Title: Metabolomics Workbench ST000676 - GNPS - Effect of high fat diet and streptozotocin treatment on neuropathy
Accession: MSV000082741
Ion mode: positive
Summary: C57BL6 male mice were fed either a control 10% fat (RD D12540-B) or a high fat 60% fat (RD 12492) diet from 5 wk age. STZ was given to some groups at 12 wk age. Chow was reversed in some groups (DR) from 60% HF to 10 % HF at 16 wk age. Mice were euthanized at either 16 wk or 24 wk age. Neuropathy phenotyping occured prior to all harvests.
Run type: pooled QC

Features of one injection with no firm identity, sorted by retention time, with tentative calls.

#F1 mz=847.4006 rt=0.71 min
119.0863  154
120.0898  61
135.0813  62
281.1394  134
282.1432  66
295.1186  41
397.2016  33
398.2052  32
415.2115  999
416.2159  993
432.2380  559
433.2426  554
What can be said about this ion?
Low-mass fragments fit 135.0813 C9H11O+, 119.0863 C9H11+. No formula scored well. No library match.

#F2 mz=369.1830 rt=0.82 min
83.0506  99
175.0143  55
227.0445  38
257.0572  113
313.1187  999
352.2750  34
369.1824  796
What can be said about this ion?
Ion formula probably C21H25N2O4+. Confidence 0.73.
Assigned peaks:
  m/z 257.0572 C13H9N2O4+
  m/z 313.1187 C17H17N2O4+ (loss of C4H8)
  m/z 369.1824 C21H25N2O4+ (precursor)

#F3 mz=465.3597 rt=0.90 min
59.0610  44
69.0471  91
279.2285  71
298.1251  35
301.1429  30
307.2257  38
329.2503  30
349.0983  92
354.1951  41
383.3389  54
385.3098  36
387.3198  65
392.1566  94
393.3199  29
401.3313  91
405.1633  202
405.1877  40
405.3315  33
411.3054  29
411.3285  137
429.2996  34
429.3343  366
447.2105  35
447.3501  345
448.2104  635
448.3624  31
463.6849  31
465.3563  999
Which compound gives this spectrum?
Ion formula probably C28H49O5+. This scan alone may not settle the call.
